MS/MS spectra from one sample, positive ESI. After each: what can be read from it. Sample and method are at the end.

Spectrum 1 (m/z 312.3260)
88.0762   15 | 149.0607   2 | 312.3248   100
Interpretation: Composition C20H42NO+; not identified further. tR 9.4 min.
Peak formulas, by exact mass: 88.0762 C4H10NO+ | 312.3248 C20H42NO+ precursor

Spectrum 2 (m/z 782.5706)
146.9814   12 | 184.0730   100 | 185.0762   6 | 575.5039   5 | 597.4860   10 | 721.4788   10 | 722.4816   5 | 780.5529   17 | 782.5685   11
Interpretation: Ion formula probably C44H81NO8P+. Class: Glycerophospholipids. tR 9.8 min.
Peak formulas, by exact mass: 575.5039 C37H67O4+ | 782.5685 C44H81NO8P+ precursor

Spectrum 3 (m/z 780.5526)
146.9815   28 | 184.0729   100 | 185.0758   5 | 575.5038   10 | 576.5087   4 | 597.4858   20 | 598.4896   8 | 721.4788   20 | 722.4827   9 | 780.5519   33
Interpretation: Ion formula probably C42H80NNaO8P+. Class: Glycerophospholipids. tR 9.9 min.
Peak formulas, by exact mass: 146.9815 C2H5NaO4P+ | 575.5038 C37H67O4+ | 721.4788 C39H71NaO8P+ (loss of C3H9N) | 780.5519 C42H80NNaO8P+ precursor

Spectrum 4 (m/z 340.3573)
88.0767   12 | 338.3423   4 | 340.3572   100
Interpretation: Composition C22H46NO+; not identified further. This scan alone may not settle the call. tR 10.0 min.

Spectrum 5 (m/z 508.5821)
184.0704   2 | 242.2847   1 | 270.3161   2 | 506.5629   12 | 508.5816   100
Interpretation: Composition C35H74N+; not identified further. tR 10.5 min.

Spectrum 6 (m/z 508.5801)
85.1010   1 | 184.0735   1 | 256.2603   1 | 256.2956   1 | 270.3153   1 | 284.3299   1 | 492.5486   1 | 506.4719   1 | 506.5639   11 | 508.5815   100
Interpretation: Ion formula probably C35H74N+. This scan alone may not settle the call. tR 11.0 min.

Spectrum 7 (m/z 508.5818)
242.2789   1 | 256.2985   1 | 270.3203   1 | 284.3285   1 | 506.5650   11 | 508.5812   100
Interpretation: Composition C35H74N+; not identified further. tR 11.6 min.

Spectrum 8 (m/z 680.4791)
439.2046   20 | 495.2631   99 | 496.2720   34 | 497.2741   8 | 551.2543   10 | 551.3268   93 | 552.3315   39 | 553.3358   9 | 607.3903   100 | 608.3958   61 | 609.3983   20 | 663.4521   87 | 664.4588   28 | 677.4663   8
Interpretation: [M+NH4]+ of C42H63O4P, probably Tris(2,4-di-tert-butylphenyl)phosphate, CC(C)(C)c1ccc(OP(=O)(Oc2ccc(C(C)(C)C)cc2C(C)(C)C)Oc2ccc(C(C)(C)C)cc2C(C)(C)C)c(C(C)(C)C)c1. Class: Organic phosphoric acids and derivatives. tR 11.8 min.
Structure candidates for C42H63O4P [M+NH4]+, most likely first: Tris(2,4-di-tert-butylphenyl)phosphate, CC(C)(C)c1ccc(OP(=O)(Oc2ccc(C(C)(C)C)cc2C(C)(C)C)Oc2ccc(C(C)(C)C)cc2C(C)(C)C)c(C(C)(C)C)c1, p=0.80 | not listed, p=0.20
Peak formulas, by exact mass: 439.2046 C26H32O4P+ | 495.2631 C30H40O4P+ (loss of C12H27N) | 496.2720 C30H41O4P+• | 551.3268 C34H48O4P+ (loss of C8H19N) | 607.3903 C38H56O4P+ (loss of C4H11N) | 608.3958 C38H57O4P+• | 663.4521 C42H64O4P+ (loss of NH3) | 664.4588 C42H65O4P+•

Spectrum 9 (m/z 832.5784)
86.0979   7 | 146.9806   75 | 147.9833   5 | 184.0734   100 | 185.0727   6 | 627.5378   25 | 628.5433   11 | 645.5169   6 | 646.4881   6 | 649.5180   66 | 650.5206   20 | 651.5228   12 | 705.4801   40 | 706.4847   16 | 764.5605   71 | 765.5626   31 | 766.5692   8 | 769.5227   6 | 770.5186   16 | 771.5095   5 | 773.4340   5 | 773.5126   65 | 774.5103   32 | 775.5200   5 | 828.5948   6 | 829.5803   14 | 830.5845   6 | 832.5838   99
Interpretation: Ion formula probably C46H84NNaO8P+. Class: Glycerophospholipids. tR 11.9 min.
Peak formulas, by exact mass: 627.5378 C44H69NO+• | 705.4801 C39H71NaO7P+ (loss of C7H13NO) | 764.5605 C44H79NO7P+ (loss of C2H5NaO) | 766.5692 C42H82NNaO7P+ (loss of C4H2O) | 832.5838 C46H84NNaO8P+ precursor

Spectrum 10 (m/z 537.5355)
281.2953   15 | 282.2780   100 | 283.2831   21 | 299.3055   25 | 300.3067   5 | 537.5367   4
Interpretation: Tentatively N-[2-(hexadecanoylamino)ethyl]hexadecanamide, CCCCCCCCCCCCCCCC(=O)NCCNC(=O)CCCCCCCCCCCCCCC or a related isomer (C34H68N2O2, [M+H]+). Class: Fatty Acyls. tR 12.0 min.
Structure candidates for C34H68N2O2 [M+H]+, most likely first: N-[2-(hexadecanoylamino)ethyl]hexadecanamide, CCCCCCCCCCCCCCCC(=O)NCCNC(=O)CCCCCCCCCCCCCCC, p=0.68 | not listed, p=0.32
Peak formulas, by exact mass: 281.2953 C18H37N2+ | 282.2780 C18H36NO+ | 299.3055 C18H39N2O+ | 537.5367 C34H69N2O2+ precursor

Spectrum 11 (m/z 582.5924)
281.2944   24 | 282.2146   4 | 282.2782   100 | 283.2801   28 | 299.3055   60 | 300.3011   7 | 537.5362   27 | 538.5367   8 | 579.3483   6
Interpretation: Likely N-[2-(hexadecanoylamino)ethyl]octadecanamide, CCCCCCCCCCCCCCCCCC(=O)NCCNC(=O)CCCCCCCCCCCCCCC or a close isomer (C36H72N2O2, [M+NH4]+). tR 12.0 min.
Structure candidates for C36H72N2O2 [M+NH4]+, most likely first: N-[2-(hexadecanoylamino)ethyl]octadecanamide, CCCCCCCCCCCCCCCCCC(=O)NCCNC(=O)CCCCCCCCCCCCCCC, p=0.71 | not listed, p=0.29
Peak formulas, by exact mass: 281.2944 C18H37N2+ | 282.2782 C18H36NO+ | 299.3055 C18H39N2O+ | 300.3011 C17H38N3O+ | 537.5362 C34H69N2O2+ (loss of C2H7N)

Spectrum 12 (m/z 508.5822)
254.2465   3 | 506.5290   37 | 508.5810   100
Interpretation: Ion formula probably C35H74N+. This scan alone may not settle the call. tR 12.2 min.

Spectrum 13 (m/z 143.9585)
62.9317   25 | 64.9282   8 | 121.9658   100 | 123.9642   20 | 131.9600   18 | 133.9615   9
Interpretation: Likely inorganic or metal-containing ion. tR 12.3 min.

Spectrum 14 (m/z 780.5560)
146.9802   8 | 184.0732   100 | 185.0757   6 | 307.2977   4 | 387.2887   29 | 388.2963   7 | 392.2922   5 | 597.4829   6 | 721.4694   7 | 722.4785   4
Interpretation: Ion formula probably C42H80NNaO8P+. Class: Glycerophospholipids. tR 12.4 min.
Peak formulas, by exact mass: 387.2887 C25H39O3+

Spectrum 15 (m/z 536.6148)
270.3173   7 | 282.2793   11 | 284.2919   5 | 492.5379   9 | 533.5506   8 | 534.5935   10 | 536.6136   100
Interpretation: Ion formula probably C37H78N+. This scan alone may not settle the call. tR 12.5 min.

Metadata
Source given for the study: food metagenome
MS platform: maXis
Method: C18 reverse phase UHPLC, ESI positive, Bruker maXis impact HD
Extract: ethanol-water (19:1)
Material: Lamb_chop_loin_shoulder_raw
Setting: solid material, frozen
Dataset: GFOP - Food - Beverage - Data set 1
